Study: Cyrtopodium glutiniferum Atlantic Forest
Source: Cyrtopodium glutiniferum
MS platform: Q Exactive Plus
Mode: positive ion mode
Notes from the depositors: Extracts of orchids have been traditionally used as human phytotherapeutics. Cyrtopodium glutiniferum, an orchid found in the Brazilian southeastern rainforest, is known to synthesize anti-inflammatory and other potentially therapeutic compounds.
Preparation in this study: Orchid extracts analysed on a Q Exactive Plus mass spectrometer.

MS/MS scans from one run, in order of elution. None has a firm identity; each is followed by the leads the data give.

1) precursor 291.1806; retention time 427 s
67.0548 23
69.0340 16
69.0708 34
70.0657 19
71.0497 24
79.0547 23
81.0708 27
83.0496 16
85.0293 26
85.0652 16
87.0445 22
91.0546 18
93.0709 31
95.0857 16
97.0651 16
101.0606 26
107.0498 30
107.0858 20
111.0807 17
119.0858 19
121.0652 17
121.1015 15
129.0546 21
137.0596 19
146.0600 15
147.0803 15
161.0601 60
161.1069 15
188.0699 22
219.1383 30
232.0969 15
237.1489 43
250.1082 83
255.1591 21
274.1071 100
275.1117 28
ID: Neutral losses: 3 H2O to 237.1489. Low-mass fragments fit 111.0807 C7H11O+, 101.0606 C5H9O2+, 97.0651 C6H9O+, 95.0857 C7H11+, 93.0709 C7H9+, 91.0546 C7H7+, 87.0445 C4H7O2+, 85.0652 C5H9O+, 85.0293 C4H5O2+, 83.0496 C5H7O+, 79.0547 C6H7+, 71.0497 C4H7O+, 70.0657 C4H8N+, 69.0340 C4H5O+, 67.0548 C5H7+. Often a marker: 91.0546 (benzyl or tropylium), 70.0657 (proline immonium); isomers are possible.

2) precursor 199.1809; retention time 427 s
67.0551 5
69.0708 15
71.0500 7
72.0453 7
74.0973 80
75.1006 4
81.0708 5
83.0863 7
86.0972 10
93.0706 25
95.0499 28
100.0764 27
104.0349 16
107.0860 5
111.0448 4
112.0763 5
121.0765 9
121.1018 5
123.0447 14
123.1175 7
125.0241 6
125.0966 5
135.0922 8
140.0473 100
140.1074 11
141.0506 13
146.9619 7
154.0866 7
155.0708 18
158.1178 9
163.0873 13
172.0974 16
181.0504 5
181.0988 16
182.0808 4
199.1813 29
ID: Best ion formula, uncertain: C11H23N2O+. This scan alone may not settle the call.

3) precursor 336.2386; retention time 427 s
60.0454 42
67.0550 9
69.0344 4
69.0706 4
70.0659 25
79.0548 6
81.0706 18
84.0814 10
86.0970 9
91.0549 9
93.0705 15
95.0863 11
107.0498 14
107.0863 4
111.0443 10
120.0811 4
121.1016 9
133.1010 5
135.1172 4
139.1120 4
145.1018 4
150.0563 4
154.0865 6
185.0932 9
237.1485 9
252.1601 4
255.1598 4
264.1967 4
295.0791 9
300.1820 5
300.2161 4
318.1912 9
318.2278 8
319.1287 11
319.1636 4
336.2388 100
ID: Best ion formula, uncertain: C16H34NO6+.
Assigned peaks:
  m/z 336.2388 C16H34NO6+ precursor
  m/z 264.1967 C16H26NO2+ (loss of H8O4)
  m/z 255.1598 C14H23O4+ (loss of C2H11NO2)
  m/z 252.1601 C14H22NO3+ (loss of C2H12O3)
  m/z 154.0865 C8H12NO2+
  m/z 150.0563 C8H8NO2+
  m/z 145.1018 C11H13+
  m/z 139.1120 C9H15O+
  m/z 135.1172 C10H15+
  m/z 133.1010 C10H13+
  m/z 121.1016 C9H13+
  m/z 120.0811 C8H10N+
  m/z 111.0443 C6H7O2+
  m/z 107.0863 C8H11+
  m/z 107.0498 C7H7O+
  m/z 95.0863 C7H11+
  m/z 93.0705 C7H9+
  m/z 91.0549 C7H7+
  m/z 86.0970 C5H12N+
  m/z 84.0814 C5H10N+
  m/z 81.0706 C6H9+
  m/z 79.0548 C6H7+
  m/z 70.0659 C4H8N+
  m/z 69.0706 C5H9+
  m/z 69.0344 C4H5O+
  m/z 67.0550 C5H7+
  m/z 60.0454 C2H6NO+

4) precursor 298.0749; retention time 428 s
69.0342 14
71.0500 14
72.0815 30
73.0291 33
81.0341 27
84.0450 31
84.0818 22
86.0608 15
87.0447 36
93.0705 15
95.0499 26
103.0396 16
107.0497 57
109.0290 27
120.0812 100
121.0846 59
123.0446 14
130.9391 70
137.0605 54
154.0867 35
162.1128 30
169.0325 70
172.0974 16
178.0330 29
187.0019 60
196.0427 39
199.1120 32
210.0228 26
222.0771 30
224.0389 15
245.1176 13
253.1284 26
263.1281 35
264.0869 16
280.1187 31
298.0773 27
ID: The ion is C13H16NO5S+. This scan alone may not settle the call.
Assigned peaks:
  m/z 298.0773 C13H16NO5S+ precursor
  m/z 224.0389 C10H10NO3S+ (loss of C3H6O2)
  m/z 222.0771 C11H12NO4+ (loss of C2H4OS)
  m/z 210.0228 C9H8NO3S+ (loss of C4H8O2)
  m/z 178.0330 C9H8NOS+
  m/z 169.0325 C8H9O2S+
  m/z 154.0867 C8H12NO2+
  m/z 137.0605 C8H9O2+
  m/z 123.0446 C7H7O2+
  m/z 120.0812 C8H10N+
  m/z 109.0290 C6H5O2+
  m/z 107.0497 C7H7O+
  m/z 103.0396 C4H7O3+
  m/z 95.0499 C6H7O+
  m/z 93.0705 C7H9+
  m/z 87.0447 C4H7O2+
  m/z 86.0608 C4H8NO+
  m/z 84.0818 C5H10N+
  m/z 84.0450 C4H6NO+
  m/z 81.0341 C5H5O+
  m/z 73.0291 C3H5O2+
  m/z 72.0815 C4H10N+
  m/z 71.0500 C4H7O+
  m/z 69.0342 C4H5O+

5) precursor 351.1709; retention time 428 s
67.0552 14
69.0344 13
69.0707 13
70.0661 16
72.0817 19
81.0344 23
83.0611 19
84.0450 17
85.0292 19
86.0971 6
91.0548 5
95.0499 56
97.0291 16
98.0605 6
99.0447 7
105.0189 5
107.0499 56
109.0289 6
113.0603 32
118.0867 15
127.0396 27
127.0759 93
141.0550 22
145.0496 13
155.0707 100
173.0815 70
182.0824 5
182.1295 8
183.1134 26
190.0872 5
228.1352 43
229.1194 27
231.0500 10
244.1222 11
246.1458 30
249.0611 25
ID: Low-mass fragments fit 155.0707 C8H11O3+, 141.0550 C7H9O3+, 127.0759 C7H11O2+, 127.0396 C6H7O3+, 118.0867 C5H12NO2+, 113.0603 C6H9O2+, 109.0289 C6H5O2+, 107.0499 C7H7O+, 105.0189 C3H5O4+, 99.0447 C5H7O2+, 98.0605 C5H8NO+, 97.0291 C5H5O2+, 95.0499 C6H7O+, 91.0548 C7H7+, 86.0971 C5H12N+, 85.0292 C4H5O2+, 84.0450 C4H6NO+, 83.0611 C4H7N2+, 81.0344 C5H5O+, 69.0707 C5H9+. Often a marker: 84.0450 (glutamate or glutamine fragment); isomers are possible.

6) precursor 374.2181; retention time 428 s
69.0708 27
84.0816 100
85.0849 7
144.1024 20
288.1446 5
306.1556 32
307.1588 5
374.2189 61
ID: Best ion formula, uncertain: C18H32NO7+.
Assigned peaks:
  m/z 374.2189 C18H32NO7+ precursor
  m/z 306.1556 C13H24NO7+ (loss of C5H8)
  m/z 144.1024 C7H14NO2+
  m/z 84.0816 C5H10N+
  m/z 69.0708 C5H9+

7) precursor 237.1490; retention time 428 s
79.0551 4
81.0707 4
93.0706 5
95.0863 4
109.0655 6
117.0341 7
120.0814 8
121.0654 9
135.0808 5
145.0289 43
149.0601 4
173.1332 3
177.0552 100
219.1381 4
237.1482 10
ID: Best ion formula, uncertain: C14H21O3+. Much of the strong signal is not assigned to this ion.

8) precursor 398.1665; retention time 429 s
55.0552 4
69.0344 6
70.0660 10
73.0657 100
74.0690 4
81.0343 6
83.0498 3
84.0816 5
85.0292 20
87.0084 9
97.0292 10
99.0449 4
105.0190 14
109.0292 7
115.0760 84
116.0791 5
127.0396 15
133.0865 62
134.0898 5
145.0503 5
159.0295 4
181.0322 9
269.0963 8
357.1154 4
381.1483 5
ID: Likely formula C15H24O11 ([M+NH4]+, ion C15H28NO11+). This ion alone may not settle the call.
Assigned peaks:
  m/z 145.0503 C6H9O4+
  m/z 133.0865 C6H13O3+
  m/z 127.0396 C6H7O3+
  m/z 115.0760 C6H11O2+
  m/z 109.0292 C6H5O2+
  m/z 105.0190 C3H5O4+
  m/z 97.0292 C5H5O2+
  m/z 87.0084 C3H3O3+
  m/z 85.0292 C4H5O2+
  m/z 81.0343 C5H5O+
  m/z 73.0657 C4H9O+
  m/z 69.0344 C4H5O+

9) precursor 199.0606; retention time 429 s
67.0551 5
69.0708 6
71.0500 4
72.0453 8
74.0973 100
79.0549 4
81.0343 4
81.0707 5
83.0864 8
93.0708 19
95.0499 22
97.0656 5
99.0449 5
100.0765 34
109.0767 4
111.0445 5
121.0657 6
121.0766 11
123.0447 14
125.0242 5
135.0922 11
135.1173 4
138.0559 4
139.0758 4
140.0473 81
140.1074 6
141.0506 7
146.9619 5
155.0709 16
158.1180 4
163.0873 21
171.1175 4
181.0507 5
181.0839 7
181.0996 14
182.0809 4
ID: Likely formula C9H10O5 ([M+H]+, ion C9H11O5+).

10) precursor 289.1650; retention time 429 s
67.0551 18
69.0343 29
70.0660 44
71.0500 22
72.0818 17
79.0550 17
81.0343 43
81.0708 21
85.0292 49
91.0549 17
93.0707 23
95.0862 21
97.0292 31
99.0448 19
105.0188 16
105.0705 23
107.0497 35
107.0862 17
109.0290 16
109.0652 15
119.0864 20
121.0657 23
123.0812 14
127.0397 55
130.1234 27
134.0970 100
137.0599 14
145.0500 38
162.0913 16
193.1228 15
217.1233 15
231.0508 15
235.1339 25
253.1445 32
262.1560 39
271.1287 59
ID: Neutral losses: HCN to 262.1560, 2 H2O to 253.1445, 3 H2O to 235.1339. Low-mass fragments fit 145.0500 C6H9O4+, 134.0970 C9H12N+, 130.1234 C7H16NO+, 127.0397 C6H7O3+, 123.0812 C8H11O+, 109.0652 C7H9O+, 107.0862 C8H11+, 105.0188 C3H5O4+, 99.0448 C5H7O2+, 97.0292 C5H5O2+, 95.0862 C7H11+, 93.0707 C7H9+, 85.0292 C4H5O2+, 81.0708 C6H9+, 81.0343 C5H5O+, 79.0550 C6H7+, 71.0500 C4H7O+, 70.0660 C4H8N+, 69.0343 C4H5O+. Often a marker: 70.0660 (proline immonium); isomers are possible.

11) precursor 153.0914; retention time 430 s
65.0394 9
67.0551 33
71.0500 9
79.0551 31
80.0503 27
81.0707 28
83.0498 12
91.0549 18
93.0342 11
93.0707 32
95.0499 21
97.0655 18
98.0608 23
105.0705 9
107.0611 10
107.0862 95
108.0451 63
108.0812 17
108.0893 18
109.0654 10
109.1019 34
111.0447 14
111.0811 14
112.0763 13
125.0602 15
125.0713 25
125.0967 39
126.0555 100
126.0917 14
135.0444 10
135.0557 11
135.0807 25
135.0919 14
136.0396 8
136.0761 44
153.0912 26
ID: Likely formula C9H12O2 ([M+H]+, ion C9H13O2+).
Assigned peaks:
  m/z 153.0912 C9H13O2+ precursor
  m/z 135.0807 C9H11O+ (loss of H2O)
  m/z 125.0967 C8H13O+ (loss of CO)
  m/z 125.0602 C7H9O2+ (loss of C2H4)
  m/z 111.0811 C7H11O+ (loss of C2H2O)
  m/z 111.0447 C6H7O2+ (loss of C3H6)
  m/z 109.1019 C8H13+ (loss of CO2)
  m/z 109.0654 C7H9O+ (loss of C2H4O)
  m/z 107.0862 C8H11+ (loss of CH2O2)
  m/z 105.0705 C8H9+ (loss of CH4O2)
  m/z 97.0655 C6H9O+ (loss of C3H4O)
  m/z 95.0499 C6H7O+ (loss of C3H6O)
  m/z 93.0707 C7H9+ (loss of C2H4O2)
  m/z 93.0342 C6H5O+ (loss of C3H8O)
  m/z 91.0549 C7H7+ (loss of C2H6O2)
  m/z 83.0498 C5H7O+ (loss of C4H6O)
  m/z 81.0707 C6H9+ (loss of C3H4O2)
  m/z 79.0551 C6H7+ (loss of C3H6O2)
  m/z 71.0500 C4H7O+ (loss of C5H6O)
  m/z 67.0551 C5H7+ (loss of C4H6O2)
  m/z 65.0394 C5H5+ (loss of C4H8O2)

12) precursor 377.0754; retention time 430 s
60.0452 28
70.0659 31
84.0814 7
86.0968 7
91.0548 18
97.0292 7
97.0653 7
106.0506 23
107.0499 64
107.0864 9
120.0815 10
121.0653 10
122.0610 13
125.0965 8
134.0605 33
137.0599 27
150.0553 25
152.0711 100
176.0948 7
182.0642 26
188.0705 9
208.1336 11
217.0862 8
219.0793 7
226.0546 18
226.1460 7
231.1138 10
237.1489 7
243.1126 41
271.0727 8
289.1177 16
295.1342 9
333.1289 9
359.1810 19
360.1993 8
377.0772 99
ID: Low-mass fragments fit 152.0711 C8H10NO2+, 150.0553 C8H8NO2+, 125.0965 C8H13O+, 122.0610 C7H8NO+, 121.0653 C8H9O+, 120.0815 C8H10N+, 107.0864 C8H11+, 107.0499 C7H7O+, 106.0506 C3H8NO3+, 97.0653 C6H9O+, 97.0292 C5H5O2+, 91.0548 C7H7+, 86.0968 C5H12N+, 84.0814 C5H10N+, 70.0659 C4H8N+, 60.0452 C2H6NO+. Often a marker: 91.0548 (benzyl or tropylium), 70.0659 (proline immonium); isomers are possible.

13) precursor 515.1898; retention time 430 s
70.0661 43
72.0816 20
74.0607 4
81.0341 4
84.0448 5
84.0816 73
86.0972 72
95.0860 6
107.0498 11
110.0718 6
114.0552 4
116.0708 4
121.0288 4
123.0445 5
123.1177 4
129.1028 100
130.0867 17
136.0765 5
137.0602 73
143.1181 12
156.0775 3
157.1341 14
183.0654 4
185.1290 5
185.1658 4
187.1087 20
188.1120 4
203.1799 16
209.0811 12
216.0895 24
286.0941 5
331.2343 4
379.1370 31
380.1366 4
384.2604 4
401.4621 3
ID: Low-mass fragments fit 157.1341 C8H17N2O+, 143.1181 C7H15N2O+, 136.0765 C8H10NO+, 130.0867 C6H12NO2+, 129.1028 C6H13N2O+, 110.0718 C5H8N3+, 107.0498 C7H7O+, 95.0860 C7H11+, 86.0972 C5H12N+, 84.0816 C5H10N+, 72.0816 C4H10N+. Often a marker: 86.0972 (leucine or isoleucine immonium), 84.0816 (lysine or pipecolate immonium); isomers are possible.

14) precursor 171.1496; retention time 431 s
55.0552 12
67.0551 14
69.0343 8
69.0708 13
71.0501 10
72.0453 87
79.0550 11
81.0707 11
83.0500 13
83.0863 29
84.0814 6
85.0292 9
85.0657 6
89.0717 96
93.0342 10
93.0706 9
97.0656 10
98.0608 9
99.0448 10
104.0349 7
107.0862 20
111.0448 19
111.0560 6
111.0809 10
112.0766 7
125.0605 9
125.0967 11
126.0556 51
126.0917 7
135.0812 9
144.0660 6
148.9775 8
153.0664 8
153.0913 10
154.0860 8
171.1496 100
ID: Likely formula C9H18N2O ([M+H]+, ion C9H19N2O+).
Ranked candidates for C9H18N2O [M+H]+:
  3-Cyclohexyl-1,1-dimethylurea, CN(C)C(=O)NC1CCCCC1, p=0.19
  other, p=0.81
Assigned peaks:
  m/z 171.1496 C9H19N2O+ precursor
  m/z 126.0917 C7H12NO+ (loss of C2H7N)
  m/z 125.0967 C8H13O+ (loss of CH6N2)
  m/z 112.0766 C6H10NO+ (loss of C3H9N)
  m/z 111.0809 C7H11O+ (loss of C2H8N2)
  m/z 107.0862 C8H11+ (loss of CH8N2O)
  m/z 98.0608 C5H8NO+ (loss of C4H11N)
  m/z 97.0656 C6H9O+ (loss of C3H10N2)
  m/z 93.0706 C7H9+ (loss of C2H10N2O)
  m/z 93.0342 C6H5O+ (loss of C3H14N2)
  m/z 89.0717 C3H9N2O+ (loss of C6H10)
  m/z 85.0657 C5H9O+ (loss of C4H10N2)
  m/z 84.0814 C5H10N+ (loss of C4H9NO)
  m/z 83.0863 C6H11+ (loss of C3H8N2O)
  m/z 83.0500 C5H7O+ (loss of C4H12N2)
  m/z 81.0707 C6H9+ (loss of C3H10N2O)
  m/z 79.0550 C6H7+ (loss of C3H12N2O)
  m/z 72.0453 C3H6NO+ (loss of C6H13N)
  m/z 71.0501 C4H7O+
  m/z 69.0708 C5H9+
  m/z 69.0343 C4H5O+
  m/z 67.0551 C5H7+
  m/z 55.0552 C4H7+

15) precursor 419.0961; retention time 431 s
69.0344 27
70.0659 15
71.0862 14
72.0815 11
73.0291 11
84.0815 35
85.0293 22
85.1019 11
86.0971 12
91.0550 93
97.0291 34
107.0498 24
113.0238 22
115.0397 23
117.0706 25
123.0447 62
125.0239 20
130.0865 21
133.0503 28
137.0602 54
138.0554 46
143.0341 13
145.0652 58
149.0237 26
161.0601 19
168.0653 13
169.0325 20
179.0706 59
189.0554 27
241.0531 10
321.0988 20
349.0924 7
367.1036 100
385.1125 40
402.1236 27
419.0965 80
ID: Low-mass fragments fit 149.0237 C8H5O3+, 145.0652 C10H9O+, 138.0554 C7H8NO2+, 133.0503 C5H9O4+, 130.0865 C6H12NO2+, 125.0239 C6H5O3+, 123.0447 C7H7O2+, 117.0706 C9H9+, 115.0397 C5H7O3+, 113.0238 C5H5O3+, 107.0498 C7H7O+, 97.0291 C5H5O2+, 91.0550 C7H7+, 86.0971 C5H12N+, 85.1019 C6H13+, 85.0293 C4H5O2+, 84.0815 C5H10N+, 73.0291 C3H5O2+, 72.0815 C4H10N+, 71.0862 C5H11+, 70.0659 C4H8N+. Often a marker: 149.0237 (phthalate), 91.0550 (benzyl or tropylium), 84.0815 (lysine or pipecolate immonium); isomers are possible.

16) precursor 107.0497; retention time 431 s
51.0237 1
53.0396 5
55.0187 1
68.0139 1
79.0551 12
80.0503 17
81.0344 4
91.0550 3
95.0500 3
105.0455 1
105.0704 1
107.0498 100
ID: The ion is C7H7O+.
Assigned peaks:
  m/z 81.0344 C5H5O+ (loss of C2H2)
  m/z 79.0551 C6H7+ (loss of CO)
  m/z 55.0187 C3H3O+ (loss of C4H4)
  m/z 53.0396 C4H5+ (loss of C3H2O)
